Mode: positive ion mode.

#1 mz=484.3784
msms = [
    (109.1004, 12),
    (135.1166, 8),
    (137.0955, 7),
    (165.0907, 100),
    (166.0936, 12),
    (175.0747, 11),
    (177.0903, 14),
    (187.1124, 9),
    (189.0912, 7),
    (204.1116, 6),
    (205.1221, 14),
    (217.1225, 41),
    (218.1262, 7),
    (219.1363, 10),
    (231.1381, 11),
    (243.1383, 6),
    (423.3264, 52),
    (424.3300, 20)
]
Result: Small ions: 135.1166 C10H15+, 109.1004 C8H13+. No formula scored well. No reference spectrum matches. Retention 8.4 min.

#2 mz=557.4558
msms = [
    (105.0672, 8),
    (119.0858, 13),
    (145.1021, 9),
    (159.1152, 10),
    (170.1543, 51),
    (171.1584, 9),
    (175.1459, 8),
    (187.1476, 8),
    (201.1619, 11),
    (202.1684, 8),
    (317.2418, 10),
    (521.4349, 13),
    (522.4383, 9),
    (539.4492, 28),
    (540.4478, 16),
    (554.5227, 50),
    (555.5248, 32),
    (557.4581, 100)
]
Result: Best ion formula, uncertain: C36H61O4+. Retention 9.1 min.

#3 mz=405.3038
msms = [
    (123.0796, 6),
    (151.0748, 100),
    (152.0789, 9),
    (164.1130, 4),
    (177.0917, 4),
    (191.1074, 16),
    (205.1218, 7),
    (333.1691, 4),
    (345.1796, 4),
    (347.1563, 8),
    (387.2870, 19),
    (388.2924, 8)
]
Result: Ranked ion formulas (unconfirmed): C22H45O4S+ (53% of fragment height). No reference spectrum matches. Retention 8.8 min.

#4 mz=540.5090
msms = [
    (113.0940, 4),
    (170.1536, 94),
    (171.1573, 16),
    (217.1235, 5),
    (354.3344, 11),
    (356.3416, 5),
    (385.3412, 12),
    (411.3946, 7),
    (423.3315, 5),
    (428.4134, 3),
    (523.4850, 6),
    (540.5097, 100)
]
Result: Best ion formula, uncertain: C32H66N3O3+. Retention 8.6 min.
Assigned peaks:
  m/z 540.5097 C32H66N3O3+ (precursor)
  m/z 523.4850 C32H63N2O3+ (loss of NH3)
  m/z 411.3946 C25H51N2O2+
  m/z 385.3412 C22H45N2O3+
  m/z 354.3344 C22H44NO2+
  m/z 217.1235 C14H17O2+
  m/z 170.1536 C10H20NO+

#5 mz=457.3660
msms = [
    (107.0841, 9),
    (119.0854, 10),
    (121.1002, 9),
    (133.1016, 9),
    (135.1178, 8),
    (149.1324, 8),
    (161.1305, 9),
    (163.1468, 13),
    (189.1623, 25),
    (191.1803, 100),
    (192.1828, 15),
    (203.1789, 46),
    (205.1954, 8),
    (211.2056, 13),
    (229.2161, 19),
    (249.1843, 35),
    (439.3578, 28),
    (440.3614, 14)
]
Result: [M+H]+ of C30H48O3; a weak lead is Oleanolic acid, CC1(C)CCC2(C(=O)O)CCC3(C)C(=CCC4C5(C)CCC(O)C(C)(C)C5CCC43C)C2C1 or something close to it. Likely class: Prenol lipids. Retention 8.9 min.
Assigned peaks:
  m/z 439.3578 C30H47O2+ (loss of H2O)
  m/z 249.1843 C16H25O2+
  m/z 229.2161 C14H29O2+
  m/z 211.2056 C14H27O+
  m/z 205.1954 C15H25+
  m/z 203.1789 C15H23+
  m/z 191.1803 C14H23+
  m/z 149.1324 C11H17+
  m/z 133.1016 C10H13+
  m/z 121.1002 C9H13+
  m/z 119.0854 C9H11+
Structure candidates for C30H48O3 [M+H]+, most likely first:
  Oleanolic acid, CC1(C)CCC2(C(=O)O)CCC3(C)C(=CCC4C5(C)CCC(O)C(C)(C)C5CCC43C)C2C1 0.20
  Ursolic acid, CC1CCC2(C(=O)O)CCC3(C)C(=CCC4C5(C)CCC(O)C(C)(C)C5CCC43C)C2C1C 0.12
  Katonic acid, CC1(C(=O)O)CCC2(C)CCC3(C)C(=CCC4C5(C)CCC(O)C(C)(C)C5CCC43C)C2C1 0.07
  Ursolic acid (Malol), CC1CC(C(=O)O)C2CCC3(C)C(=CCC4C5(C)CCC(O)C(C)(C)C5CCC43C)C2C1C 0.05
  Oleanolic Acid (Caryophyllin), CC1(C)CC(C(=O)O)C2CCC3(C)C(=CCC4C5(C)CCC(O)C(C)(C)C5CCC43C)C2C1 0.05
  other 0.51

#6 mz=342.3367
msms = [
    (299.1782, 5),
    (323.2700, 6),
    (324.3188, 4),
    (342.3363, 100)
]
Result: Best ion formula, uncertain: C21H44NO2+. Retention 7.9 min.

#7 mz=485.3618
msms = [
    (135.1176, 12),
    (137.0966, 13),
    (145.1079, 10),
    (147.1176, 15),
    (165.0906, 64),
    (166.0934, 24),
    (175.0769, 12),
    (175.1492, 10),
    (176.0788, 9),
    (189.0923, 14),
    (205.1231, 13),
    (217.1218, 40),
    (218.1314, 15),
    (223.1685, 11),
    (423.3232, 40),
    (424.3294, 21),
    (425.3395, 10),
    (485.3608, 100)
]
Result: Best ion formula, uncertain: C31H49O4+. Retention 8.3 min.
Assigned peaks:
  m/z 485.3608 C31H49O4+ (precursor)
  m/z 425.3395 C29H45O2+ (loss of C2H4O2)
  m/z 423.3232 C29H43O2+ (loss of C2H6O2)
  m/z 223.1685 C14H23O2+
  m/z 217.1218 C14H17O2+
  m/z 205.1231 C13H17O2+
  m/z 165.0906 C10H13O2+
  m/z 147.1176 C11H15+
  m/z 137.0966 C9H13O+
  m/z 135.1176 C10H15+

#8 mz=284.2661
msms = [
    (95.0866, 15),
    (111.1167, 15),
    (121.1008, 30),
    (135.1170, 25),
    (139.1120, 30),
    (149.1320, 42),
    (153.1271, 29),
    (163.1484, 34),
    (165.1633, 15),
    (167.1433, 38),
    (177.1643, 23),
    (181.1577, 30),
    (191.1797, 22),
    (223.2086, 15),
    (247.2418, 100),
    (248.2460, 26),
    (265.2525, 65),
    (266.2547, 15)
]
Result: No formula scored well. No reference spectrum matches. Retention 7.9 min.

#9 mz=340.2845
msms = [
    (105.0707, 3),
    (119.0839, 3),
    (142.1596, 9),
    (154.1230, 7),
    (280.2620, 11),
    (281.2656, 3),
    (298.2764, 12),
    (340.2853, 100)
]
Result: Composition C20H38NO3+; not identified further. Retention 8.5 min.
Assigned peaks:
  m/z 340.2853 C20H38NO3+ (precursor)
  m/z 280.2620 C18H34NO+ (loss of C2H4O2)
  m/z 154.1230 C9H16NO+
  m/z 142.1596 C9H20N+
  m/z 105.0707 C8H9+

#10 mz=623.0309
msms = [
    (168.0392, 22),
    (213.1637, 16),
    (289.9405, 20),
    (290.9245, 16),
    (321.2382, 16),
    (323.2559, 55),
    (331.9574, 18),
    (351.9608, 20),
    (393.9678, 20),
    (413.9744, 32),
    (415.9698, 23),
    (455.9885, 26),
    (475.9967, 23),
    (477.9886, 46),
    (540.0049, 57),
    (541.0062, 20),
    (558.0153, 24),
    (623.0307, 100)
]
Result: Small ions: 168.0392 C6H6N3O3+. No formula scored well. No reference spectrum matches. Retention 8.2 min.

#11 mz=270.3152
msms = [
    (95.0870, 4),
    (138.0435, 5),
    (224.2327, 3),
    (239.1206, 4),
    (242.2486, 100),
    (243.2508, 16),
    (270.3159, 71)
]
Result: Best ion formula, uncertain: C18H40N+. Much of the strong signal is not assigned to this ion. Retention 8.3 min.

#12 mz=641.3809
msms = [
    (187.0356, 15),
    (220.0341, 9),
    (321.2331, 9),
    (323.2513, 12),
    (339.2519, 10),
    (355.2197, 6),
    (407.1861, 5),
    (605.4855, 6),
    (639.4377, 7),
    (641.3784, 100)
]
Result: Composition C39H54NaO6+; not identified further. Another ion of the same compound would help confirm this. Retention 8.7 min.

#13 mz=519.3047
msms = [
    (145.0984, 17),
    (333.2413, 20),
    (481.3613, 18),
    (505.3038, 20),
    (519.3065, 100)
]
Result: Composition C24H49NaO8P+; not identified further. Another ion of the same compound would help confirm this. Retention 8.6 min.

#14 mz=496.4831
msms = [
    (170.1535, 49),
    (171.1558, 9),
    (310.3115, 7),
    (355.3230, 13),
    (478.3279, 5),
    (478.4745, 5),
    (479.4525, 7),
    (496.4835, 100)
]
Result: C30H62N3O2+; most likely C30H61N3O2 as [M+H]+. No structure assigned. Likely class: Fatty Acyls. Retention 8.3 min.
Assigned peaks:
  m/z 496.4835 C30H62N3O2+ (precursor)
  m/z 478.4745 C30H60N3O+ (loss of H2O)
  m/z 310.3115 C20H40NO+
  m/z 170.1535 C10H20NO+
Structure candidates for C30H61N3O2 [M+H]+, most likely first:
  CCCCCCCCCCCCCCCC(=O)NCCCCNCCCNC(=O)CCCCCC (in silico) 0.11
  other 0.89

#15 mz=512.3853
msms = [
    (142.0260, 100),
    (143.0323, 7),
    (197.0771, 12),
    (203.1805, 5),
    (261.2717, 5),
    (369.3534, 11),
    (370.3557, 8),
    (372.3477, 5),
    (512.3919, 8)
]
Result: C29H55NO4P+; most likely C29H54NO4P as [M+H]+. No structure assigned. Likely class: Steroids and steroid derivatives. Retention 9.1 min.
Assigned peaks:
  m/z 512.3919 C29H55NO4P+ (precursor)
  m/z 369.3534 C27H45+
  m/z 203.1805 C15H23+
  m/z 142.0260 C2H9NO4P+
Structure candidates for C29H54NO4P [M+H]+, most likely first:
  CC(C)CCCC(C)C1CCC2C3CCC4CC(OP(=O)(O)OCCN)CCC4(C)C3CCC12C (in silico) 0.16
  other 0.84

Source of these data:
Source: Homo sapiens
Mass spectrometer: maXis
Study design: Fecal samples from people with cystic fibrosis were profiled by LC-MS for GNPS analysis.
Sample: material: feces; clinical group: cystic fibrosis
Project: CF Fecal study
